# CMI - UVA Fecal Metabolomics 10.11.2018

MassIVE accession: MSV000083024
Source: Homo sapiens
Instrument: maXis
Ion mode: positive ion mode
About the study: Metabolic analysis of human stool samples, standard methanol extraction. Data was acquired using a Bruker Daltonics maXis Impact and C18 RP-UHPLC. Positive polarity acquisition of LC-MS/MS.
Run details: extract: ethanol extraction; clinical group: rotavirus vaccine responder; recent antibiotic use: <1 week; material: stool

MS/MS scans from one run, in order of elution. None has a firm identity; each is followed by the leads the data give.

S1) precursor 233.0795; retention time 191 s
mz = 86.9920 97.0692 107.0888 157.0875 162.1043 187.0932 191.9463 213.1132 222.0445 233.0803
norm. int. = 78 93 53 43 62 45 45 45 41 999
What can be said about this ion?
No formula scored well. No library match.

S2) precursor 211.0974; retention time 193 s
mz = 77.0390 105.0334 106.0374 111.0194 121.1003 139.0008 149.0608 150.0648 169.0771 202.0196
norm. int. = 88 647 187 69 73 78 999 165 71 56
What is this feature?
Likely 2-(2-Hydroxyethoxy)ethyl benzoate, O=C(OCCOCCO)c1ccccc1 (C11H14O4, [M+H]+). This scan alone may not settle the call.
Chance of each structure for C11H14O4 [M+H]+: 0.77 2-(2-Hydroxyethoxy)ethyl benzoate, O=C(OCCOCCO)c1ccccc1 | 0.23 other
Peak formulas, by exact mass: 149.0608 C9H9O2+ (piece *CCOC(=O)c1ccccc1) | 105.0334 C7H5O+ benzoyl | 77.0390 C6H5+ phenyl

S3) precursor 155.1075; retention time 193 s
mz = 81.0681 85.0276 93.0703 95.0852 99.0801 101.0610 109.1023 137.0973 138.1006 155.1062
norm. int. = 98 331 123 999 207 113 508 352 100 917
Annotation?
Likely formula C9H14O2 ([M+H]+, ion C9H15O2+). This scan alone may not settle the call.
Peak formulas, by exact mass: 155.1062 C9H15O2+ (precursor) | 137.0973 C9H13O+ | 109.1023 C8H13+ | 101.0610 C5H9O2+ | 99.0801 C6H11O+ | 95.0852 C7H11+ | 93.0703 C7H9+

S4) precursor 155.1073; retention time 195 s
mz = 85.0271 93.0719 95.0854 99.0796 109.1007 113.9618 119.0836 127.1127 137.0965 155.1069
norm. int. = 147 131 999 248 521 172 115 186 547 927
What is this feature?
Likely formula C9H14O2 ([M+H]+, ion C9H15O2+). This scan alone may not settle the call.
Peak formulas, by exact mass: 155.1069 C9H15O2+ (precursor) | 137.0965 C9H13O+ | 127.1127 C8H15O+ | 109.1007 C8H13+ | 95.0854 C7H11+

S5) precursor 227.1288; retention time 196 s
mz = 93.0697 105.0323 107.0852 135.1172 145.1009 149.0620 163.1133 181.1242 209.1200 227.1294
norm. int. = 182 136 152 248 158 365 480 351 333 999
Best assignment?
Composition C12H19O4+; not identified further. This scan alone may not settle the call.

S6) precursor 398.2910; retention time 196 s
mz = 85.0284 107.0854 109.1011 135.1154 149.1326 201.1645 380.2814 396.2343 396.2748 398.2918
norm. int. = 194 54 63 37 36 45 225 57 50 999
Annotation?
Composition C22H40NO5+; not identified further.

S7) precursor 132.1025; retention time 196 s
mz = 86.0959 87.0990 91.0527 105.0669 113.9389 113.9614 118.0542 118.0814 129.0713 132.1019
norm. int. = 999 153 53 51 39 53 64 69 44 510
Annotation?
[M+H]+ of C6H13NO2; a weak lead is Leucine, CC(C)CC(N)C(=O)O or something close to it. Likely class: Carboxylic acids and derivatives. This scan alone may not settle the call.
Chance of each structure for C6H13NO2 [M+H]+: 0.56 Leucine, CC(C)CC(N)C(=O)O | 0.06 Isoleucine, CCC(C)C(N)C(=O)O | 0.38 other
Peak formulas, by exact mass: 132.1019 C6H14NO2+ (precursor) | 86.0959 C5H12N+

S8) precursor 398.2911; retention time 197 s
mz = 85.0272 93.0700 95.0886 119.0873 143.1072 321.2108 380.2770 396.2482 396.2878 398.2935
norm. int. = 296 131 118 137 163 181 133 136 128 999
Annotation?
Best ion formula, uncertain: C22H40NO5+.

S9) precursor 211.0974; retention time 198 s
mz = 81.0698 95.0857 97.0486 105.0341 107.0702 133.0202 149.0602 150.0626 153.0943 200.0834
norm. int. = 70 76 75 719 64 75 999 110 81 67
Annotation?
Likely formula C11H14O4 ([M+H]+, ion C11H15O4+). Likely class: Benzene and substituted derivatives.
Chance of each structure for C11H14O4 [M+H]+: 0.22 2-(2-Hydroxyethoxy)ethyl benzoate, O=C(OCCOCCO)c1ccccc1 | 0.05 2-(methoxymethoxy)ethyl benzoate, COCOCCOC(=O)c1ccccc1 | 0.73 other
Peak formulas, by exact mass: 149.0602 C9H9O2+ | 107.0702 C4H11O3+ | 105.0341 C7H5O+ | 95.0857 C7H11+ | 81.0698 C6H9+

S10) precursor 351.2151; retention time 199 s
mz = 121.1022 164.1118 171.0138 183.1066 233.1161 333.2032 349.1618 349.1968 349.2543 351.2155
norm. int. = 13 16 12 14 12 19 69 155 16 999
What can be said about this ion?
Best ion formula, uncertain: C18H32NaO5+. This scan alone may not settle the call.

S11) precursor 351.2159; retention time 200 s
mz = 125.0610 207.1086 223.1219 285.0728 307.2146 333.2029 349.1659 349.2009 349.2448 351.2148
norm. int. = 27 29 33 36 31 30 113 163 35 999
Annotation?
Best ion formula, uncertain: C18H32NaO5+. This scan alone may not settle the call.

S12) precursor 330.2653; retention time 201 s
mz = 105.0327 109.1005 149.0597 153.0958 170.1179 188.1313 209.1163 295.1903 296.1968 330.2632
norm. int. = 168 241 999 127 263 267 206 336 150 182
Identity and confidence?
Composition C18H36NO4+; not identified further.

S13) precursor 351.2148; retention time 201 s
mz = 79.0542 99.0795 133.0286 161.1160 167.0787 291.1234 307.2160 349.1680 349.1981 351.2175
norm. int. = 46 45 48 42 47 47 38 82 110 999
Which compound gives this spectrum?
Low-mass fragments fit 79.0542 C6H7+. No formula scored well. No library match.

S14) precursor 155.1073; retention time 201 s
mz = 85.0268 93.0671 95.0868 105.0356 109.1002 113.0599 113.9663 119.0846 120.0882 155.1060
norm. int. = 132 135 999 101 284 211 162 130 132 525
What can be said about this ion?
Composition C9H15O2+; not identified further.

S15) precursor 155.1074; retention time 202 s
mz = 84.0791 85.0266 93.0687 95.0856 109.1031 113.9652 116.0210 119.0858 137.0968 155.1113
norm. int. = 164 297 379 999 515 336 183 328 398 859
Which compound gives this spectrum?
Losses from the precursor: H2O to 137.0968, 2 H2O to 119.0858, C2H4O2 to 95.0856. Low-mass fragments fit 137.0968 C9H13O+, 95.0856 C7H11+. No formula scored well. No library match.

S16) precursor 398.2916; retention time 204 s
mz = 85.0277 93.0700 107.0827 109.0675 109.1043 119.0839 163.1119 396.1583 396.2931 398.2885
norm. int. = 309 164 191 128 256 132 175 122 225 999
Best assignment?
Low-mass fragments fit 93.0700 C7H9+. No formula scored well. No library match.

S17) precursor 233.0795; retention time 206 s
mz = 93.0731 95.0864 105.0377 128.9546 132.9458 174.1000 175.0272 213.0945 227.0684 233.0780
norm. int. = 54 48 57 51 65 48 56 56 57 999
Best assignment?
Best ion formula, uncertain: C11H14NaO4+. This scan alone may not settle the call.

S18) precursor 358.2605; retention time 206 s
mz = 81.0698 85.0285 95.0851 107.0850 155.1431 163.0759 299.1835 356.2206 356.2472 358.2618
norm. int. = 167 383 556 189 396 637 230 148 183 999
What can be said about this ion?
Best ion formula, uncertain: C19H36NO5+.
Peak formulas, by exact mass: 358.2618 C19H36NO5+ (precursor) | 163.0759 C10H11O2+ | 155.1431 C10H19O+ | 107.0850 C8H11+ | 95.0851 C7H11+ | 85.0285 C4H5O2+ | 81.0698 C6H9+

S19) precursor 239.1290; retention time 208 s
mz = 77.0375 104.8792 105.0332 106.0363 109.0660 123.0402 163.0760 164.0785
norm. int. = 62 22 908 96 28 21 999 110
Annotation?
Likely formula C13H18O4 ([M+H]+, ion C13H19O4+). This scan alone may not settle the call.
Chance of each structure for C13H18O4 [M+H]+: 0.30 1-(2-hydroxypropoxy)propan-2-yl benzoate, CC(O)COCC(C)OC(=O)c1ccccc1 | 0.11 3-(3-hydroxypropoxy)propyl benzoate, O=C(OCCCOCCCO)c1ccccc1 | 0.05 2-(2-hydroxypropoxy)propyl benzoate, CC(O)COC(C)COC(=O)c1ccccc1 | 0.05 1-(1-hydroxypropan-2-yloxy)propan-2-yl benzoate, CC(CO)OCC(C)OC(=O)c1ccccc1 | 0.03 2-(1-hydroxypropan-2-yloxy)propyl benzoate, CC(CO)OC(C)COC(=O)c1ccccc1 | 0.46 other
Peak formulas, by exact mass: 163.0760 C10H11O2+ | 105.0332 C7H5O+

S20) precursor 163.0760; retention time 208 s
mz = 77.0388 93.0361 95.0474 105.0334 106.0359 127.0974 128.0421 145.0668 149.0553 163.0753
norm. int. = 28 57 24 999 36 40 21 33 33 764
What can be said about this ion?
Composition C10H11O2+; not identified further. This scan alone may not settle the call.
Chance of each structure for C10H10O2 [M+H]+: 0.43 Allyl benzoate, C=CCOC(=O)c1ccccc1 | 0.16 Benzoylacetone, CC(=O)CC(=O)c1ccccc1 | 0.41 other
Peak formulas, by exact mass: 163.0753 C10H11O2+ (precursor) | 105.0334 C7H5O+

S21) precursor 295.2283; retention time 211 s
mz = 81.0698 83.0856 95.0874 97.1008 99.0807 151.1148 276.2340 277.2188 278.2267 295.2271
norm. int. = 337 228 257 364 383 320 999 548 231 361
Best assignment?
Composition C18H31O3+; not identified further.

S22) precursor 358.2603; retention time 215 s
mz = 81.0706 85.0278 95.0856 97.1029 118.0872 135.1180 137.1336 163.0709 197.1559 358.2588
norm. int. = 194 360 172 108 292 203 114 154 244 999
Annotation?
Best ion formula, uncertain: C19H36NO5+.

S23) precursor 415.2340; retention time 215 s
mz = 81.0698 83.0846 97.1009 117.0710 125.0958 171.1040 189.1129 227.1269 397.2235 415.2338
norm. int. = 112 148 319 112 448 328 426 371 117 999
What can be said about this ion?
Composition C21H35O8+; not identified further. This scan alone may not settle the call.
Peak formulas, by exact mass: 415.2338 C21H35O8+ (precursor) | 397.2235 C21H33O7+ | 189.1129 C9H17O4+ | 125.0958 C8H13O+ | 117.0710 C9H9+ | 97.1009 C7H13+ | 81.0698 C6H9+

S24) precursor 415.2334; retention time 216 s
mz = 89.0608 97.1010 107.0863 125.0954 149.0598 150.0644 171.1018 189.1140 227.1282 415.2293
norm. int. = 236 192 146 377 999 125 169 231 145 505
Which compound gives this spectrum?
Low-mass fragments fit 107.0863 C8H11+, 97.1010 C7H13+. No formula scored well. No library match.

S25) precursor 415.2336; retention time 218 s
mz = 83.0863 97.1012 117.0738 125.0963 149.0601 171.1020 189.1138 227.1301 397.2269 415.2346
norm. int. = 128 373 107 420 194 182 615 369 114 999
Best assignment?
Composition C21H35O8+; not identified further. This scan alone may not settle the call.

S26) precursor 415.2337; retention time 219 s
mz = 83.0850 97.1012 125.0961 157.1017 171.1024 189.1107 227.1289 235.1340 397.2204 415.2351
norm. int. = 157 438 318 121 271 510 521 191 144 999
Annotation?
Composition C21H35O8+; not identified further. This scan alone may not settle the call.
Peak formulas, by exact mass: 415.2351 C21H35O8+ (precursor) | 235.1340 C14H19O3+ | 227.1289 C12H19O4+ | 171.1024 C9H15O3+ | 157.1017 C12H13+ | 125.0961 C8H13O+ | 97.1012 C7H13+ | 83.0850 C6H11+

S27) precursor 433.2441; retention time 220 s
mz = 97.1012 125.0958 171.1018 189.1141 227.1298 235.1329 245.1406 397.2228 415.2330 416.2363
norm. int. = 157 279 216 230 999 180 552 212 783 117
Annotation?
Best ion formula, uncertain: C21H37O9+. This scan alone may not settle the call.

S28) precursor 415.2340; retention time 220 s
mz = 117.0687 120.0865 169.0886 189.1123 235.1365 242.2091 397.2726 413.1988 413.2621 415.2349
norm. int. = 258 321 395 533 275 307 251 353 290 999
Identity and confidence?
Best ion formula, uncertain: C21H35O8+. Much of the strong signal is not assigned to this ion.

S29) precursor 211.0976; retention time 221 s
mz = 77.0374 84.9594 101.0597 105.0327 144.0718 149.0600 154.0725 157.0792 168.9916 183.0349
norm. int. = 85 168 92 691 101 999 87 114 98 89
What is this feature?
Best ion formula, uncertain: C11H15O4+.

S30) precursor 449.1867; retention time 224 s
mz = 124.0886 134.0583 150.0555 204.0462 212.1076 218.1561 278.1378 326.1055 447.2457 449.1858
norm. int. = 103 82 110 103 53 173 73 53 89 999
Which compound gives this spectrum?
Likely formula C21H28N4O5S ([M+H]+, ion C21H29N4O5S+). This scan alone may not settle the call.
Peak formulas, by exact mass: 449.1858 C21H29N4O5S+ (precursor) | 278.1378 C13H18N4O3+• | 150.0555 C8H8NO2+

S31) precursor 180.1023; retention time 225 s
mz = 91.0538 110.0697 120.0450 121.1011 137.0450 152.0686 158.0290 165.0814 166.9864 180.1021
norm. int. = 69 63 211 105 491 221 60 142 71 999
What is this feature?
Composition C10H14NO2+; not identified further. This scan alone may not settle the call.

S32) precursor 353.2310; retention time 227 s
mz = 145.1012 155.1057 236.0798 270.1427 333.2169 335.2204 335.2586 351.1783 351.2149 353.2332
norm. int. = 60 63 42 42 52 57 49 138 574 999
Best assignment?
Low-mass fragments fit 145.1012 C11H13+. No formula scored well. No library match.

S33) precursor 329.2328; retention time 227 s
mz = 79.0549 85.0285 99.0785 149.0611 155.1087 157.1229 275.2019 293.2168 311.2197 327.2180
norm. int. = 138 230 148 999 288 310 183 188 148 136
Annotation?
Best ion formula, uncertain: C18H33O5+.
Chance of each structure for C18H32O5 [M+H]+: 0.14 CCCCCC1CCCCCC(O)CC(O)C(O)C=CC(=O)O1 | 0.04 12-(5-ethyloxolan-2-yl)-7,12-dihydroxydodec-9-enoic acid, CCC1CCC(C(O)CC=CCC(O)CCCCCC(=O)O)O1 | 0.82 other
Peak formulas, by exact mass: 275.2019 C18H27O2+ | 157.1229 C9H17O2+ | 149.0611 C9H9O2+ | 85.0285 C4H5O2+ | 79.0549 C6H7+

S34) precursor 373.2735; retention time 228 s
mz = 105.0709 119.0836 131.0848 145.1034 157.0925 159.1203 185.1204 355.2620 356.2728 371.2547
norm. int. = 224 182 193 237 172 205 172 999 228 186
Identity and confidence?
Composition C24H37O3+; not identified further. This scan alone may not settle the call.
